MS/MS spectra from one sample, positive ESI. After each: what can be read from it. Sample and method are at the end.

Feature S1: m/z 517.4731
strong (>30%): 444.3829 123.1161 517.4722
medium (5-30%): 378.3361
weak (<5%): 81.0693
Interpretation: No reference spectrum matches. Ranked ion formulas (unconfirmed): C33H61N2O2+ (score 0.87, explains 94%). Top candidate: [M+H]+ of C33H60N2O2. Under C33H61N2O2+: peaks explained: 444.3829 C29H50NO2+, 378.3361 C24H44NO2+, 123.1161 C9H15+, 81.0693 C6H9+. Retention time: 16.3 min.

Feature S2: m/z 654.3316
strong (>30%): 581.2418 [C29H43O8P2+] 525.1794 [C25H35O8P2+]
medium (5-30%): 393.0861 337.0226 [C11H15O8P2+] 469.1167 [C21H27O8P2+] 637.3071
Interpretation: [M+NH4]+ of C33H50O8P2, probably CC(C)(C)c1ccc(OP2(=O)OCC3(CO2)COP(=O)(Oc2ccc(C(C)(C)C)cc2C(C)(C)C)OC3)c(C(C)(C)C)c1. (p = 0.71). Retention time: 16.2 min.
Candidates for C33H50O8P2 [M+NH4]+, with the chance of each: CC(C)(C)c1ccc(OP2(=O)OCC3(CO2)COP(=O)(Oc2ccc(C(C)(C)C)cc2C(C)(C)C)OC3)c(C(C)(C)C)c1, p=0.71; something else, p=0.29

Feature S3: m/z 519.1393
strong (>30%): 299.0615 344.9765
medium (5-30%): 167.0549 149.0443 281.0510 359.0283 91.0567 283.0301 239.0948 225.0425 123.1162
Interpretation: Likely siloxane background ion. (p = 0.95). Retention time: 16.1 min.

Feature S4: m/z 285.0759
strong (>30%): 285.0755 [C16H13O5+ (precursor)]
medium (5-30%): 270.0517 [C15H10O5+•] 242.0570 [C14H10O4+•]
weak (<5%): 267.0643 [C16H11O4+] 268.9758 180.8956 105.9409 237.1244 121.8633 110.0472
Interpretation: Tentatively Acacetin, COc1ccc(-c2cc(=O)c3c(O)cc(O)cc3o2)cc1 or a related isomer (C16H12O5, [M+H]+). (p = 0.52). Retention time: 16.1 min.
Candidates for C16H12O5 [M+H]+, with the chance of each: Acacetin, COc1ccc(-c2cc(=O)c3c(O)cc(O)cc3o2)cc1, p=0.20; Genkwanin, COc1cc(O)c2c(=O)cc(-c3ccc(O)cc3)oc2c1, p=0.08; something else, p=0.72

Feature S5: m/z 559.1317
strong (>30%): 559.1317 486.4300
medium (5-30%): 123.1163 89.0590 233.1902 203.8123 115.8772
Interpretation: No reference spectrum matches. No formula scored well. Small ions: 123.1163 C9H15+, 89.0590 C4H9O2+. Possible markers: 89.0590 (polyethylene glycol unit). Retention time: 16.1 min.

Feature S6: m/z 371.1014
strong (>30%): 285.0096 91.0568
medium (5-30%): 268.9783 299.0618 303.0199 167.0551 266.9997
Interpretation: Likely siloxane background ion. (p = 0.95). Retention time: 16.2 min.

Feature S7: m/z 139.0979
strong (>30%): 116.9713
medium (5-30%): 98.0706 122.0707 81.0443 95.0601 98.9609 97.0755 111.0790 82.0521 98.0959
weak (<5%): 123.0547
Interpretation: Ion C6H11N4+, likely [M+H]+ of C6H10N4; structure open. Some main peaks are unassigned, so the spectrum may be mixed. Retention time: 16.2 min.

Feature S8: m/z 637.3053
strong (>30%): 337.0235 525.1791 [C25H35O8P2+] 393.0861 581.2413 [C29H43O8P2+] 469.1169 [C21H27O8P2+]
medium (5-30%): 239.0464 [C11H12O4P+] 147.1168 [C11H15+] 371.0457 83.0489 [C5H7O+] 295.1094 413.0564
Interpretation: Best ion formula, uncertain: C33H51O8P2+. Class: Organic phosphoric acids and derivatives. (p = 0.77). Retention time: 16.2 min.

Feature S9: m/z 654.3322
strong (>30%): 581.2421 [C29H43O8P2+] 525.1798 [C25H35O8P2+] 393.0863
medium (5-30%): 337.0237 469.1173 637.3056
Interpretation: [M+NH4]+ of C33H50O8P2, probably CC(C)(C)c1ccc(OP2(=O)OCC3(CO2)COP(=O)(Oc2ccc(C(C)(C)C)cc2C(C)(C)C)OC3)c(C(C)(C)C)c1. Class: Organic phosphoric acids and derivatives. (p = 0.72). Retention time: 16.1 min.
Candidates for C33H50O8P2 [M+NH4]+, with the chance of each: CC(C)(C)c1ccc(OP2(=O)OCC3(CO2)COP(=O)(Oc2ccc(C(C)(C)C)cc2C(C)(C)C)OC3)c(C(C)(C)C)c1, p=0.72; something else, p=0.28

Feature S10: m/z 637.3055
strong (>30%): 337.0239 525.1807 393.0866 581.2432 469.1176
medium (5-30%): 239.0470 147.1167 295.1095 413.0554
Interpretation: Tentatively CC(C)(C)c1ccc(OP2(=O)OCC3(CO2)COP(=O)(Oc2ccc(C(C)(C)C)cc2C(C)(C)C)OC3)c(C(C)(C)C)c1 (C33H50O8P2, [M+H]+). Retention time: 16.2 min.

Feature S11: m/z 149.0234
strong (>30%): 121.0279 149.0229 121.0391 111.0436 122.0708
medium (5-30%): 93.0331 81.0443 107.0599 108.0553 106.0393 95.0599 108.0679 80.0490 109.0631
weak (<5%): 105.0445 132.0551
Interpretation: The ion is C8H5O3+. Retention time: 16.1 min.

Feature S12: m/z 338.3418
strong (>30%): 97.1007 [C7H13+] 83.0851 [C6H11+] 95.0851 [C7H11+] 135.1163 [C10H15+] 121.1007 [C9H13+] 81.0694 [C6H9+] 109.1006 [C8H13+] 111.1163 [C8H15+] 149.1320 [C11H17+] 100.0752 [C5H10NO+] 107.0850 [C8H11+] 114.0908 [C6H12NO+] 93.0695 [C7H9+] 111.0799 [C7H11O+]
medium (5-30%): 97.0643 [C6H9O+] 125.0956 [C8H13O+] 85.1007 [C6H13+] 86.0595 [C4H8NO+]
Interpretation: Ion C22H44NO+, likely [M+H]+ of C22H43NO; structure open. Class: Fatty Acyls. (p = 0.97). Retention time: 16.2 min.

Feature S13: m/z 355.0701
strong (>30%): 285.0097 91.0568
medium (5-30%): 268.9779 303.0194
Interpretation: Likely siloxane background ion. (p = 0.95). Retention time: 16.2 min.

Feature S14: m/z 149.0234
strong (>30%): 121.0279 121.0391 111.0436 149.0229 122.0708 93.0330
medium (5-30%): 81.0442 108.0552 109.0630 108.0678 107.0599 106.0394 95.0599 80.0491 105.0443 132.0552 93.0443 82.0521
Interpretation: The ion is C8H5O3+. Some main peaks are unassigned, so the spectrum may be mixed. Retention time: 16.2 min.

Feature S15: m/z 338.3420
strong (>30%): 97.1007 [C7H13+] 83.0851 [C6H11+] 95.0851 [C7H11+] 135.1163 [C10H15+] 121.1007 [C9H13+] 81.0694 [C6H9+] 109.1007 [C8H13+] 114.0908 [C6H12NO+] 100.0752 [C5H10NO+] 149.1320 [C11H17+] 97.0643 [C6H9O+] 107.0851 [C8H11+]
medium (5-30%): 111.0799 [C7H11O+] 111.1163 [C8H15+] 93.0694 [C7H9+] 125.0956 [C8H13O+] 85.1008 [C6H13+] 86.0596 [C4H8NO+]
Interpretation: Ion C22H44NO+, likely [M+H]+ of C22H43NO; structure open. (p = 0.97). Retention time: 16.1 min.

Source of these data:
Source: Sorghum bicolor
Instrument: Orbitrap Fusion
Method: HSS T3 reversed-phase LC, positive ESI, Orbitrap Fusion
Material: root
Strain: accession PI29
Dataset: Sorghum Root Metabolomics
Accession: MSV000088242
